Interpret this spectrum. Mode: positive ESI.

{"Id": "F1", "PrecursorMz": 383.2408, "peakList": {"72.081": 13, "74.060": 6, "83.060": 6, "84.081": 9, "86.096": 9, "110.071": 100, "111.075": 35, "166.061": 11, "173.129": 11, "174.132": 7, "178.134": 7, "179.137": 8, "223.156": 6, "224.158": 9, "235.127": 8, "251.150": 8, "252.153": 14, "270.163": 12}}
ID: Ion formula probably C17H31N6O4+. This ion alone may not settle the call. The spectrum may be mixed. Elutes at 442 s. CE 50.
Peaks:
72.081 C4H10N+
74.060 C3H8NO+
83.060 C4H7N2+
84.081 C5H10N+
86.096 C5H12N+
110.071 C5H8N3+
166.061 C7H8N3O2+
173.129 C8H17N2O2+
178.134 C10H16N3+
223.156 C11H19N4O+
251.150 C12H19N4O2+

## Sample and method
Organism or sample type: Escherichia coli
Mass spectrometer: Thermo Orbitrap Exploris 240
Dose: 4x MIC
Strain: clinical isolate
Material: culture supernatant
Time: 2 h
Project: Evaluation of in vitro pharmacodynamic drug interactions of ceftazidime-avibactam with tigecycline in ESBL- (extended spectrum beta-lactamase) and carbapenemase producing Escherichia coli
